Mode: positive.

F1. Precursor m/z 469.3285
moz 88.037 | abundance 8
moz 106.048 | abundance 14
moz 155.009 | abundance 7
moz 173.019 | abundance 8
moz 177.160 | abundance 7
moz 211.206 | abundance 7 | annotation C14H27O+
moz 221.187 | abundance 8
moz 260.046 | abundance 9
moz 275.158 | abundance 9
moz 285.240 | abundance 100 | annotation C17H33O3+
moz 286.244 | abundance 13
moz 298.234 | abundance 11
moz 365.207 | abundance 24
moz 433.309 | abundance 7 | annotation C30H41O2+ (loss of 2 H2O)
moz 439.314 | abundance 9
moz 451.317 | abundance 20 | annotation C30H43O3+ (loss of H2O)
moz 452.235 | abundance 25
moz 469.326 | abundance 45 | annotation C30H45O4+ precursor
The ion is C30H45O4+. A better scan would help confirm this. RT 395 s.

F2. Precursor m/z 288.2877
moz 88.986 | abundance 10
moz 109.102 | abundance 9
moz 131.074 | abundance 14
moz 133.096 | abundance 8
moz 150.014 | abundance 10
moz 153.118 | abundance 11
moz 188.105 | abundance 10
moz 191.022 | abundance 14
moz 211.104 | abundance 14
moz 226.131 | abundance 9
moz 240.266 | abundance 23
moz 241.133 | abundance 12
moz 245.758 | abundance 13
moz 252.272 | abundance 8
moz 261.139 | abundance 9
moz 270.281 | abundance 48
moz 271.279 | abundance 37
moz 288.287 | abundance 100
The ion is C17H38NO2+. A better scan would help confirm this. RT 395 s.

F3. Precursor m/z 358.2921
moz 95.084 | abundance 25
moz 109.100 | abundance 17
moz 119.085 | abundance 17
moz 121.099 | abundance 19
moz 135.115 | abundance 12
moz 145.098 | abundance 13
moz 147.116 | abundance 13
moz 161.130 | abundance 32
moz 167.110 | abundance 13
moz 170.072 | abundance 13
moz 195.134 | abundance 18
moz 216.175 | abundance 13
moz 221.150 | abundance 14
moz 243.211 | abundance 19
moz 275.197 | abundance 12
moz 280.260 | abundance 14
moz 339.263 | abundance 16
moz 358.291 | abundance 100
Tentative composition C20H40NO4+. This spectrum alone may not be enough to confirm it. RT 402 s.

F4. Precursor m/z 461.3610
moz 121.099 | abundance 11
moz 159.117 | abundance 13 | annotation C12H15+
moz 161.130 | abundance 20
moz 173.130 | abundance 16
moz 177.162 | abundance 18 | annotation C13H21+
moz 187.145 | abundance 16
moz 201.162 | abundance 16 | annotation C15H21+
moz 203.180 | abundance 14 | annotation C15H23+
moz 217.157 | abundance 15 | annotation C15H21O+
moz 231.175 | abundance 18 | annotation C16H23O+
moz 367.298 | abundance 44 | annotation C26H39O+ (loss of C3H10O3)
moz 368.301 | abundance 24
moz 407.329 | abundance 16 | annotation C29H43O+ (loss of 3 H2O)
moz 408.336 | abundance 16
moz 425.339 | abundance 89 | annotation C29H45O2+ (loss of 2 H2O)
moz 426.346 | abundance 24
moz 443.350 | abundance 100 | annotation C29H47O3+ (loss of H2O)
moz 444.355 | abundance 31
C29H49O4+; most likely C29H48O4 as [M+H]+. No structure assigned. RT 402 s.

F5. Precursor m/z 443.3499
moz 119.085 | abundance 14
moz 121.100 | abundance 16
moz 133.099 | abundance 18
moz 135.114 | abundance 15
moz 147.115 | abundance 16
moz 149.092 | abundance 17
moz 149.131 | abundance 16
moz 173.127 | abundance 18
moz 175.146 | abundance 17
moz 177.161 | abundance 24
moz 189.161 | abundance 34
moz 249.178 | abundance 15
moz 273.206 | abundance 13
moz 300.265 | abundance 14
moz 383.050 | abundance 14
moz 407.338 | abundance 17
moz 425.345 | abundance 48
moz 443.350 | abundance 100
Tentative composition C29H47O3+. RT 402 s.

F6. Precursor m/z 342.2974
moz 81.071 | abundance 3 | annotation C6H9+
moz 88.073 | abundance 3
moz 119.083 | abundance 2
moz 225.174 | abundance 2
moz 240.235 | abundance 2 | annotation C15H30NO+
moz 250.249 | abundance 3
moz 267.115 | abundance 2
moz 280.226 | abundance 2 | annotation C17H30NO2+ (loss of C3H10O)
moz 280.265 | abundance 16 | annotation C18H34NO+ (loss of C2H6O2)
moz 281.264 | abundance 3
moz 295.167 | abundance 2
moz 296.139 | abundance 2
moz 298.271 | abundance 30 | annotation C18H36NO2+ (loss of C2H4O)
moz 299.271 | abundance 5
moz 334.746 | abundance 2
moz 340.348 | abundance 5
moz 340.745 | abundance 3
moz 342.298 | abundance 100 | annotation C20H40NO3+ precursor
The ion is C20H40NO3+. A better scan would help confirm this. RT 410 s.
Candidates for C20H39NO3 [M+H]+, with the chance of each: CCCCCCC=CCCCC(CCC(C(=O)O)C(C)O)CNC (0.13); 4-(2-aminoethyl)-2-(1-hydroxyethyl)hexadec-9-enoic acid, CCCCCCC=CCCCCC(CCN)CC(C(=O)O)C(C)O (0.03); other (0.84)

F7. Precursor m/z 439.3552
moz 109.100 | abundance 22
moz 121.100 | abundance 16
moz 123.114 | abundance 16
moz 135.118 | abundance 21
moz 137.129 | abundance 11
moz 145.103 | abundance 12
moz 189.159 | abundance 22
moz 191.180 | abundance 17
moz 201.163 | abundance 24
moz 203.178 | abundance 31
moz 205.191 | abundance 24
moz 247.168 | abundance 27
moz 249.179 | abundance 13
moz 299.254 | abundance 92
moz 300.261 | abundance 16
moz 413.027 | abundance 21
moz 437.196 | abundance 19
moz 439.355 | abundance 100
The ion is C30H47O2+. Much of the strong signal is not assigned to this ion. RT 411 s.

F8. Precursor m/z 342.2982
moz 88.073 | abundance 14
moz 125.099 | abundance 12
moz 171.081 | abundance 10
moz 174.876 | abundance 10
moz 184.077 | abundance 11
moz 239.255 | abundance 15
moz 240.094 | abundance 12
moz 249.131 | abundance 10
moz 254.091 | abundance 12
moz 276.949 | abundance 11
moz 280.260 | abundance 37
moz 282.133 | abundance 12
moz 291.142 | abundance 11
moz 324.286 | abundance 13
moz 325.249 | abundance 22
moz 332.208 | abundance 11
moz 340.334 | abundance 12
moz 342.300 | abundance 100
Tentative composition C20H40NO3+. A better scan would help confirm this. RT 411 s.

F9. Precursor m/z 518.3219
moz 104.105 | abundance 49 | annotation C5H14NO+
moz 135.113 | abundance 5
moz 146.976 | abundance 7
moz 166.059 | abundance 7
moz 184.072 | abundance 85 | annotation C5H15NO4P+
moz 293.206 | abundance 7
moz 311.283 | abundance 7
moz 330.256 | abundance 6
moz 417.208 | abundance 7 | annotation C20H34O7P+
moz 452.708 | abundance 7
moz 493.819 | abundance 5
moz 501.308 | abundance 5
moz 515.260 | abundance 6
moz 515.319 | abundance 9
moz 515.362 | abundance 8
moz 515.807 | abundance 6
moz 516.300 | abundance 8
moz 518.321 | abundance 100 | annotation C26H49NO7P+ precursor
A weak lead: LPC 18:3, C26H48NO7P, [M+H]+. RT 411 s.

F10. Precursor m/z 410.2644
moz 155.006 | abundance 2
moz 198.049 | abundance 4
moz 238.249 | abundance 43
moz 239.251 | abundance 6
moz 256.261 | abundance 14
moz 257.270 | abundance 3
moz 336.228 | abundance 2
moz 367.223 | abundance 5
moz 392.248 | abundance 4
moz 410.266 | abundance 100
Tentative composition C19H41NO6P+. A better scan would help confirm this. RT 412 s.

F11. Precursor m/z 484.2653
moz 88.037 | abundance 10 | annotation C3H6NO2+
moz 106.049 | abundance 10 | annotation C3H8NO3+
moz 155.008 | abundance 11
moz 299.256 | abundance 100 | annotation C18H35O3+
moz 300.256 | abundance 15 | annotation C17H34NO3+
moz 301.261 | abundance 4
moz 312.248 | abundance 8
moz 379.220 | abundance 12
moz 466.253 | abundance 13 | annotation C21H41NO8P+ (loss of H2O)
moz 467.258 | abundance 4
moz 484.264 | abundance 28 | annotation C21H43NO9P+ precursor
A weak lead: LPS 15:0, C21H42NO9P, [M+H]+. RT 413 s.

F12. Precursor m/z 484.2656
moz 88.037 | abundance 17
moz 106.048 | abundance 6
moz 155.009 | abundance 14 | annotation C3H8O5P+
moz 173.016 | abundance 4
moz 173.137 | abundance 4
moz 184.067 | abundance 7
moz 260.048 | abundance 5
moz 299.256 | abundance 100 | annotation C18H35O3+
moz 300.259 | abundance 18
moz 312.251 | abundance 10 | annotation C18H34NO3+
moz 379.222 | abundance 25 | annotation C18H36O6P+
moz 380.226 | abundance 5
moz 423.186 | abundance 9
moz 451.322 | abundance 13
moz 466.254 | abundance 19 | annotation C21H41NO8P+ (loss of H2O)
moz 481.347 | abundance 5
moz 482.320 | abundance 4
moz 484.262 | abundance 33 | annotation C21H43NO9P+ precursor
A weak lead: LPS 15:0, C21H42NO9P, [M+H]+. RT 414 s.

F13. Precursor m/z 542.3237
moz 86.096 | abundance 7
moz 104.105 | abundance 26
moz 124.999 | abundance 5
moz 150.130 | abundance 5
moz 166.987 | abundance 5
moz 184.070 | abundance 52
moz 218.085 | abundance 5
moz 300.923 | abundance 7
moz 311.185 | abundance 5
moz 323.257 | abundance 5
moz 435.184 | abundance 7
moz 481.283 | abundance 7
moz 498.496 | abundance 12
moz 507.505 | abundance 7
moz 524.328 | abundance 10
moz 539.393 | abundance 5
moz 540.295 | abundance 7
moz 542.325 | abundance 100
The ion is C28H49NO7P+. RT 414 s.

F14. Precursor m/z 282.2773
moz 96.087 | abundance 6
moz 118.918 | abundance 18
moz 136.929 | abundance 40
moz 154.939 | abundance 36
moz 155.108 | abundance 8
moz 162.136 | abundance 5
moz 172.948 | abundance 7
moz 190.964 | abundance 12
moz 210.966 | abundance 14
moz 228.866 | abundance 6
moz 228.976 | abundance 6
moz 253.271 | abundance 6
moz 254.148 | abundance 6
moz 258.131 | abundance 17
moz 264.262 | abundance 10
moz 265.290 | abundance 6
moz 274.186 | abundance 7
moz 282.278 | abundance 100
The ion is C18H36NO+. A better scan would help confirm this. Much of the strong signal is not assigned to this ion. RT 415 s.

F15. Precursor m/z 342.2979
moz 77.005 | abundance 2
moz 79.055 | abundance 2 | annotation C6H7+
moz 84.091 | abundance 2
moz 88.076 | abundance 8 | annotation C4H10NO+
moz 107.084 | abundance 2
moz 119.090 | abundance 2
moz 175.078 | abundance 2
moz 225.060 | abundance 2
moz 250.251 | abundance 4 | annotation C17H32N+ (loss of C3H8O3)
moz 262.252 | abundance 4 | annotation C18H32N+ (loss of C2H8O3)
moz 263.250 | abundance 2
moz 280.262 | abundance 22 | annotation C18H34NO+ (loss of C2H6O2)
moz 281.265 | abundance 5
moz 298.270 | abundance 25
moz 299.276 | abundance 5
moz 324.291 | abundance 3 | annotation C20H38NO2+ (loss of H2O)
moz 340.252 | abundance 2
moz 342.298 | abundance 100 | annotation C20H40NO3+ precursor
The ion is C20H40NO3+. A better scan would help confirm this. RT 416 s.
Candidates, with the chance of each: CCCCCCC=CCCCC(CCC(C(=O)O)C(C)O)CNC as [M+H]+ (0.12); 4-(2-aminoethyl)-2-(1-hydroxyethyl)hexadec-9-enoic acid, CCCCCCC=CCCCCC(CCN)CC(C(=O)O)C(C)O as [M+H]+ (0.06); C=CC(C)(O)CCC1C(C)(O)CCC2C(C)(CO)CCCC12C as [M+NH4]+ (0.05); other (0.77)

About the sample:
Source: Mus musculus
MS platform: maXis
Study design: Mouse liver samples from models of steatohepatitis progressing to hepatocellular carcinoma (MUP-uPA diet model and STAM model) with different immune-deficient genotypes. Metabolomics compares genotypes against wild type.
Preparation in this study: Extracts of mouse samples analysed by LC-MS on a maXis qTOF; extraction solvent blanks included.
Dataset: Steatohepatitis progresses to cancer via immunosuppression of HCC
